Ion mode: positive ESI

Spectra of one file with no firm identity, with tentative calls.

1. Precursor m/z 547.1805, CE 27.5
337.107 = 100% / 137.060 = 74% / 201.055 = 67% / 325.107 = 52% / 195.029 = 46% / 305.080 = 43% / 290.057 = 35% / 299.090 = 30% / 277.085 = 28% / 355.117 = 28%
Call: Tentatively COc1cc(C2Oc3c(OC)cc(C=CC(=O)OC4CC(O)(C(=O)O)CC(O)C4O)cc3C2CO)ccc1O (C27H30O12, [M+H]+). Class: 2-arylbenzofuran flavonoids. (p = 0.53).
Candidates for C27H30O12 [M+H]+, with the chance of each: COc1cc(C2Oc3c(OC)cc(C=CC(=O)OC4CC(O)(C(=O)O)CC(O)C4O)cc3C2CO)ccc1O 0.53; COc1cc(C2Oc3c(OC)cc(C=CC(=O)OC4C(O)CC(O)(C(=O)O)CC4O)cc3C2CO)ccc1O 0.17; something else 0.30
Peaks: m/z 137.060 C8H9O2+; m/z 195.029 C9H7O5+; m/z 201.055 C12H9O3+; m/z 277.085 C18H13O3+; m/z 290.057 C18H10O4+•; m/z 299.090 C17H15O5+; m/z 305.080 C19H13O4+; m/z 325.107 C19H17O5+; m/z 337.107 C20H17O5+; m/z 355.117 C20H19O6+

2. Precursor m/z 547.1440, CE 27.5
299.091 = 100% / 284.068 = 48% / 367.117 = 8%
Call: [M+H]+ of C26H26O13; a weak lead is 6''-O-Malonylwistin, COc1ccc(-c2coc3cc(OC4OC(COC(=O)CC(=O)O)C(O)C(O)C4O)c(OC)cc3c2=O)cc1 or something close to it. Class: Isoflavonoids. (p = 0.60).
Candidates for C26H26O13 [M+H]+, with the chance of each: 6''-O-Malonylwistin, COc1ccc(-c2coc3cc(OC4OC(COC(=O)CC(=O)O)C(O)C(O)C4O)c(OC)cc3c2=O)cc1 0.60; something else 0.40
Peaks: m/z 284.068 C16H12O5+•; m/z 299.091 C17H15O5+; m/z 367.117 C21H19O6+

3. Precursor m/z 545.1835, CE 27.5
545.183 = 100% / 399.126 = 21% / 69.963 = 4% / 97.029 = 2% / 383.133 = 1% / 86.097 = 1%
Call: Best ion formula, uncertain: C22H34NaO14+. (p = 0.84).
Peaks: m/z 97.029 C5H5O2+; m/z 383.133 C18H23O9+; m/z 399.126 C16H24NaO10+; m/z 545.183 C22H34NaO14+ precursor

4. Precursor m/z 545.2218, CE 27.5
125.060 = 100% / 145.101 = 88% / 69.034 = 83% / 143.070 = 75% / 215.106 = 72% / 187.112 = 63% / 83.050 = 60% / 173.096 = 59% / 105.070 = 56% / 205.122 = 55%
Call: Best ion formula, uncertain: C25H37O13+. (p = 0.82).
Peaks: m/z 69.034 C4H5O+; m/z 83.050 C5H7O+; m/z 105.070 C8H9+; m/z 125.060 C7H9O2+; m/z 143.070 C7H11O3+; m/z 145.101 C11H13+; m/z 173.096 C12H13O+; m/z 187.112 C13H15O+; m/z 205.122 C13H17O2+; m/z 215.106 C14H15O2+

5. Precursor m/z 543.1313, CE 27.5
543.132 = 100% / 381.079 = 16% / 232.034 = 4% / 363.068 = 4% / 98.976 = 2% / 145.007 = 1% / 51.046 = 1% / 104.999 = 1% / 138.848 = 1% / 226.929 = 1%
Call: Best ion formula, uncertain: C21H28NaO15+. (p = 0.78).
Peaks: m/z 226.929 CNaO12+; m/z 232.034 C10H9NaO5+•; m/z 363.068 C15H16NaO9+; m/z 381.079 C15H18NaO10+; m/z 543.132 C21H28NaO15+ precursor

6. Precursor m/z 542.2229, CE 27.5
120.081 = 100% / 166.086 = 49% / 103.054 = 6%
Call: Best ion formula, uncertain: C25H36NO12+. (p = 0.63).
Peaks: m/z 103.054 C8H7+; m/z 120.081 C8H10N+; m/z 166.086 C9H12NO2+

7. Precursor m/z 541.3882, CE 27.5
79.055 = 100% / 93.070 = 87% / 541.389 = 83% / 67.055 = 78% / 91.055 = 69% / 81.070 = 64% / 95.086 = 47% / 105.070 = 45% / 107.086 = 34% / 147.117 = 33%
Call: Best ion formula, uncertain: C34H53O5+.
Peaks: m/z 67.055 C5H7+; m/z 79.055 C6H7+; m/z 81.070 C6H9+; m/z 91.055 C7H7+; m/z 93.070 C7H9+; m/z 95.086 C7H11+; m/z 105.070 C8H9+; m/z 107.086 C8H11+; m/z 147.117 C11H15+; m/z 541.389 C34H53O5+ precursor

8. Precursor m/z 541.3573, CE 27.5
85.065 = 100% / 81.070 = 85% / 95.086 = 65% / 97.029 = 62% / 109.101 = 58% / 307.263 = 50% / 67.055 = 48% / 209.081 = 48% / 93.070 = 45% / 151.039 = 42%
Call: Best ion formula, uncertain: C26H53O11+. (p = 0.63).
Peaks: m/z 67.055 C5H7+; m/z 81.070 C6H9+; m/z 85.065 C5H9O+; m/z 93.070 C7H9+; m/z 95.086 C7H11+; m/z 97.029 C5H5O2+; m/z 109.101 C8H13+; m/z 151.039 C8H7O3+; m/z 209.081 C11H13O4+

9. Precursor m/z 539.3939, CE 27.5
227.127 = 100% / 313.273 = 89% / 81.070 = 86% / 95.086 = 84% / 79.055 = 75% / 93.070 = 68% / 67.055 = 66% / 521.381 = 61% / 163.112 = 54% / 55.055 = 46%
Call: Best ion formula, uncertain: C31H55O7+.
Peaks: m/z 55.055 C4H7+; m/z 67.055 C5H7+; m/z 79.055 C6H7+; m/z 81.070 C6H9+; m/z 93.070 C7H9+; m/z 95.086 C7H11+; m/z 163.112 C11H15O+; m/z 227.127 C12H19O4+; m/z 313.273 C19H37O3+

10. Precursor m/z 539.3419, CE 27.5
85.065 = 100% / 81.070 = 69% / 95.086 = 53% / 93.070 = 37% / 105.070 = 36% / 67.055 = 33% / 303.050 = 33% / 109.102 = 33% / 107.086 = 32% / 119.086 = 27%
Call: By mass alone: 119.086 C9H11+, 109.102 C8H13+, 107.086 C8H11+, 105.070 C8H9+, 95.086 C7H11+, 93.070 C7H9+, 85.065 C5H9O+, 81.070 C6H9+. No formula scored well. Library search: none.

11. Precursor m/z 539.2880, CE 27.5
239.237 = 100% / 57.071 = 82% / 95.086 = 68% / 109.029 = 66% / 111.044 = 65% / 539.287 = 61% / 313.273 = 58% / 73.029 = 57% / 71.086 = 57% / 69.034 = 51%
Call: By mass alone: 111.044 C6H7O2+, 109.029 C6H5O2+, 95.086 C7H11+. No formula scored well. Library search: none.

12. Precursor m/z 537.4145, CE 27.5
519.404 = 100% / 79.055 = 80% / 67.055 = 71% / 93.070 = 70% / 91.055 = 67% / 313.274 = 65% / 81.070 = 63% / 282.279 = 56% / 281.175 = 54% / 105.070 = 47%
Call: Best ion formula, uncertain: C32H57O6+.
Peaks: m/z 67.055 C5H7+; m/z 79.055 C6H7+; m/z 81.070 C6H9+; m/z 91.055 C7H7+; m/z 93.070 C7H9+; m/z 105.070 C8H9+; m/z 281.175 C16H25O4+; m/z 313.274 C19H37O3+; m/z 519.404 C32H55O5+ (H2O lost)

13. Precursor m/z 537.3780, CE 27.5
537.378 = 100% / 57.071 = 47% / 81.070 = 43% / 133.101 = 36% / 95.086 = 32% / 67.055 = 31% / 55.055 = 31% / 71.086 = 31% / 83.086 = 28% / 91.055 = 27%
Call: By mass alone: 133.101 C10H13+, 95.086 C7H11+, 91.055 C7H7+, 83.086 C6H11+, 81.070 C6H9+. Commonly read as 91.055 (benzyl or tropylium), though other structures fit. No formula scored well. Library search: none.

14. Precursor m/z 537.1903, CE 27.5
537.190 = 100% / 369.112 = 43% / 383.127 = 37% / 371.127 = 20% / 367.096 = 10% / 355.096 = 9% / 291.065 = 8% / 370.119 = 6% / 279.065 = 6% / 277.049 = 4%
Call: Best ion formula, uncertain: C33H29O7+. (p = 0.86).
Peaks: m/z 277.049 C17H9O4+; m/z 279.065 C17H11O4+; m/z 291.065 C18H11O4+; m/z 355.096 C23H15O4+; m/z 367.096 C24H15O4+; m/z 369.112 C24H17O4+; m/z 370.119 C24H18O4+•; m/z 371.127 C24H19O4+; m/z 383.127 C25H19O4+; m/z 537.190 C33H29O7+ precursor

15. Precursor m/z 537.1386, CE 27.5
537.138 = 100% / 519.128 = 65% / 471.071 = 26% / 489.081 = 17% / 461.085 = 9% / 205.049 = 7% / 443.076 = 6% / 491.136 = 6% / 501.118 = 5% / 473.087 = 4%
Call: Likely formula C28H24O11 ([M+H]+, ion C28H25O11+). (p = 0.76).
Peaks: m/z 205.049 C11H9O4+; m/z 443.076 C25H15O8+ (C3H10O3 lost); m/z 471.071 C26H15O9+ (C2H10O2 lost); m/z 473.087 C26H17O9+ (C2H8O2 lost); m/z 489.081 C26H17O10+ (C2H8O lost); m/z 501.118 C28H21O9+ (2 H2O lost); m/z 519.128 C28H23O10+ (H2O lost); m/z 537.138 C28H25O11+ precursor

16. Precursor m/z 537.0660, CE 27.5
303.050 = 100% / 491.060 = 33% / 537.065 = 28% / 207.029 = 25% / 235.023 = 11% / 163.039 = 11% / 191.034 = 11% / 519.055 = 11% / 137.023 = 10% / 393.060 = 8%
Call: Neutral losses: H2O to 519.055, CH2O2 to 491.060. Formula candidates: C26H17O13+ (score 0.88, explains 100%). Under C26H17O13+: assigned ions: 519.055 C26H15O12+, 491.060 C25H15O11+, 393.060 C21H13O8+, 303.050 C15H11O7+, 235.023 C11H7O6+, 207.029 C10H7O5+, 191.034 C10H7O4+, 163.039 C9H7O3+, 137.023 C7H5O3+. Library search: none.

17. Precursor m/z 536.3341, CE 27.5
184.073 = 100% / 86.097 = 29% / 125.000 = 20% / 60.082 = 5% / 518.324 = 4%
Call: Likely formula C26H50NO8P ([M+H]+, ion C26H51NO8P+). Class: Glycerophospholipids. (p = 0.97).
Peaks: m/z 60.082 C3H10N+; m/z 86.097 C5H12N+; m/z 125.000 C2H6O4P+; m/z 184.073 C5H15NO4P+; m/z 518.324 C26H49NO7P+ (H2O lost)

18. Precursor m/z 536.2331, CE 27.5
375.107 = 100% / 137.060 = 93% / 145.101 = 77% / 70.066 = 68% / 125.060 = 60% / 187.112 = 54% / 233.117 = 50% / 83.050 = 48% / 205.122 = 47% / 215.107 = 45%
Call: Best ion formula, uncertain: C23H38NO13+. (p = 0.59).
Peaks: m/z 83.050 C5H7O+; m/z 125.060 C7H9O2+; m/z 137.060 C8H9O2+; m/z 145.101 C11H13+; m/z 187.112 C13H15O+; m/z 205.122 C13H17O2+; m/z 215.107 C14H15O2+; m/z 233.117 C14H17O3+

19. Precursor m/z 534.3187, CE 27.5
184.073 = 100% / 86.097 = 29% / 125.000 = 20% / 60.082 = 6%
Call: Likely the lipid PC 18:2 (C26H48NO8P, [M+H]+). (p = 0.72).
Peaks: m/z 60.082 C3H10N+; m/z 86.097 C5H12N+; m/z 125.000 C2H6O4P+; m/z 184.073 C5H15NO4P+

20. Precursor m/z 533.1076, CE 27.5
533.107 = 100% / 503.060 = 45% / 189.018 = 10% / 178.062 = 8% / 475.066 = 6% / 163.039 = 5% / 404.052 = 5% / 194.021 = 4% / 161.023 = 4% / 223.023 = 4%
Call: Formula candidates: C28H21O11+ (score 0.87, explains 94%). Under C28H21O11+: fragment formulas: 503.060 C26H15O11+, 475.066 C25H15O10+, 223.023 C10H7O6+, 163.039 C9H7O3+, 161.023 C9H5O3+. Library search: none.

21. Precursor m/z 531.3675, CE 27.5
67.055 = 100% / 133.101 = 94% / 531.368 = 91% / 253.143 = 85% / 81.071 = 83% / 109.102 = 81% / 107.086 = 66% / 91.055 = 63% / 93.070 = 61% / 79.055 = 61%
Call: Likely formula C32H50O6 ([M+H]+, ion C32H51O6+). (p = 0.76).
Peaks: m/z 67.055 C5H7+; m/z 79.055 C6H7+; m/z 81.071 C6H9+; m/z 91.055 C7H7+; m/z 93.070 C7H9+; m/z 107.086 C8H11+; m/z 109.102 C8H13+; m/z 133.101 C10H13+; m/z 253.143 C14H21O4+; m/z 531.368 C32H51O6+ precursor

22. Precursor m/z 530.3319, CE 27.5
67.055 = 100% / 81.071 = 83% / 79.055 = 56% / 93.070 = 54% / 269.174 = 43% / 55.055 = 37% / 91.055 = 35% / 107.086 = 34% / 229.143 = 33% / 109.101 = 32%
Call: Likely formula C27H44O9 ([M+NH4]+, ion C27H48NO9+). (p = 0.81).
Peaks: m/z 55.055 C4H7+; m/z 67.055 C5H7+; m/z 79.055 C6H7+; m/z 81.071 C6H9+; m/z 91.055 C7H7+; m/z 93.070 C7H9+; m/z 107.086 C8H11+; m/z 109.101 C8H13+; m/z 229.143 C12H21O4+; m/z 269.174 C15H25O4+

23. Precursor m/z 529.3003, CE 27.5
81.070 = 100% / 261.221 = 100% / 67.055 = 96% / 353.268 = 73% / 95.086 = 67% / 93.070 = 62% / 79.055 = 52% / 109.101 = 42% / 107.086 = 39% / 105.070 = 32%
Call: Likely formula C27H44O10 ([M+H]+, ion C27H45O10+). (p = 0.82).
Candidates for C27H44O10 [M+H]+, with the chance of each: CCC=CCC=CCC=CCCCCCCCC(=O)OCC(O)COC1OC(C(=O)O)C(O)C(O)C1O (in silico) 0.13; something else 0.87
Peaks: m/z 67.055 C5H7+; m/z 79.055 C6H7+; m/z 81.070 C6H9+; m/z 93.070 C7H9+; m/z 95.086 C7H11+; m/z 105.070 C8H9+; m/z 107.086 C8H11+; m/z 109.101 C8H13+; m/z 261.221 C18H29O+; m/z 353.268 C21H37O4+

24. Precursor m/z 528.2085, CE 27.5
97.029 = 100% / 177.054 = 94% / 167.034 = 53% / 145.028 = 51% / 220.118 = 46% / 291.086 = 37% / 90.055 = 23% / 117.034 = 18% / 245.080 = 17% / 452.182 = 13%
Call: Best ion formula, uncertain: C25H30N5O8+. (p = 0.59).
Peaks: m/z 90.055 C3H8NO2+; m/z 97.029 C5H5O2+; m/z 117.034 C8H5O+; m/z 145.028 C9H5O2+; m/z 167.034 C8H7O4+; m/z 177.054 C10H9O3+; m/z 220.118 C9H18NO5+; m/z 245.080 C14H13O4+; m/z 291.086 C15H15O6+; m/z 452.182 C24H26N3O6+ (CH4N2O2 lost)

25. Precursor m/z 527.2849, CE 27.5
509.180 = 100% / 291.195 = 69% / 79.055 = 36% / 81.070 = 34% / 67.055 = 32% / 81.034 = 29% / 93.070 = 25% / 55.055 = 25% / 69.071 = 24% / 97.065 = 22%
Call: Composition C27H43O10+; not identified further. (p = 0.93).
Peaks: m/z 55.055 C4H7+; m/z 67.055 C5H7+; m/z 69.071 C5H9+; m/z 79.055 C6H7+; m/z 81.034 C5H5O+; m/z 81.070 C6H9+; m/z 93.070 C7H9+; m/z 97.065 C6H9O+; m/z 291.195 C18H27O3+

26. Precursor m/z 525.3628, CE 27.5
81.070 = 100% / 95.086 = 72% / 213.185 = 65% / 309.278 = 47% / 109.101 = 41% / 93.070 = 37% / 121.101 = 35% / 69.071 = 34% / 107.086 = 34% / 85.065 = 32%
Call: Formula candidates: C26H53O10+ (score 0.77, explains 77%). Top candidate: [M+H]+ of C26H52O10. Under C26H53O10+: fragments: 213.185 C13H25O2+, 121.101 C9H13+, 109.101 C8H13+, 107.086 C8H11+, 95.086 C7H11+, 93.070 C7H9+, 85.065 C5H9O+, 81.070 C6H9+, 69.071 C5H9+. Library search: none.

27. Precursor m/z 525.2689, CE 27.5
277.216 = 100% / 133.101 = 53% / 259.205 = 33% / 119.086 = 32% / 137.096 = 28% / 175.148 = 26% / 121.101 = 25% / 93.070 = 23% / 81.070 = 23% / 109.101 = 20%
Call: Best ion formula, uncertain: C27H41O10+. (p = 0.81).
Peaks: m/z 81.070 C6H9+; m/z 93.070 C7H9+; m/z 109.101 C8H13+; m/z 119.086 C9H11+; m/z 121.101 C9H13+; m/z 133.101 C10H13+; m/z 137.096 C9H13O+; m/z 175.148 C13H19+; m/z 259.205 C18H27O+; m/z 277.216 C18H29O2+

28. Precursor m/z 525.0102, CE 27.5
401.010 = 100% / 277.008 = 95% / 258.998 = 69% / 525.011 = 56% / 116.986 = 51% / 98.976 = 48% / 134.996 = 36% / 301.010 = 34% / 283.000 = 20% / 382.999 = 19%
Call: No formula scored well. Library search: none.

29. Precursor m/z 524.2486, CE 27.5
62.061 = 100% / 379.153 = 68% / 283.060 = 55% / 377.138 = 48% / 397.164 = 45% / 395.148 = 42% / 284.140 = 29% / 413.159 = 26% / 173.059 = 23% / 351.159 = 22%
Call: No formula scored well. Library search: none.

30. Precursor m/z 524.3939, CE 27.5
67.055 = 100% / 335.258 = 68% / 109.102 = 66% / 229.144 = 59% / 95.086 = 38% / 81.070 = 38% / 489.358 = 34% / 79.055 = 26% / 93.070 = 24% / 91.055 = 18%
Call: Best ion formula, uncertain: C30H54NO6+.
Peaks: m/z 67.055 C5H7+; m/z 79.055 C6H7+; m/z 81.070 C6H9+; m/z 91.055 C7H7+; m/z 93.070 C7H9+; m/z 95.086 C7H11+; m/z 109.102 C8H13+; m/z 229.144 C12H21O4+; m/z 335.258 C21H35O3+; m/z 489.358 C30H49O5+ (H2O + NH3 lost)

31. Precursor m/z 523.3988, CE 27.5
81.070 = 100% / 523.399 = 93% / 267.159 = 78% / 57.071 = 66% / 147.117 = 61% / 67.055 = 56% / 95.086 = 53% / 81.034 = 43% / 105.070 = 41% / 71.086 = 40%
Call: By mass alone: 147.117 C11H15+, 105.070 C8H9+, 95.086 C7H11+, 81.070 C6H9+, 81.034 C5H5O+. No formula scored well. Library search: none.

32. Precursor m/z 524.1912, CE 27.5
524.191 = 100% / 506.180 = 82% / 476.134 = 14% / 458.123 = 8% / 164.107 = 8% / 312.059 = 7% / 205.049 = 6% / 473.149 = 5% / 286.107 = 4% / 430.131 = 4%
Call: Best ion formula, uncertain: C28H30NO9+. (p = 0.59).
Peaks: m/z 164.107 C10H14NO+; m/z 205.049 C11H9O4+; m/z 286.107 C16H16NO4+; m/z 458.123 C26H20NO7+ (C2H10O2 lost); m/z 476.134 C26H22NO8+ (C2H8O lost); m/z 506.180 C28H28NO8+ (H2O lost); m/z 524.191 C28H30NO9+ precursor

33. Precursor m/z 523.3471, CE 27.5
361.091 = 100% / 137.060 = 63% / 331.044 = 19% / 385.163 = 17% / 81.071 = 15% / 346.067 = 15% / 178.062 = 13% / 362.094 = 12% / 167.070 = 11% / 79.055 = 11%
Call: No formula scored well. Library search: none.

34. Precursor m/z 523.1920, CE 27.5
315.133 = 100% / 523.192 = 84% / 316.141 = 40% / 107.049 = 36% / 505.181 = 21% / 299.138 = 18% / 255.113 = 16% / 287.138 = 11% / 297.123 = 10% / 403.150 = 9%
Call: Best ion formula, uncertain: C24H31N2O11+. (p = 0.74).
Peaks: m/z 107.049 C7H7O+; m/z 255.113 C15H15N2O2+; m/z 287.138 C16H19N2O3+; m/z 297.123 C17H17N2O3+; m/z 299.138 C17H19N2O3+; m/z 315.133 C17H19N2O4+; m/z 316.141 C17H20N2O4+•; m/z 403.150 C20H23N2O7+; m/z 505.181 C24H29N2O10+ (H2O lost); m/z 523.192 C24H31N2O11+ precursor
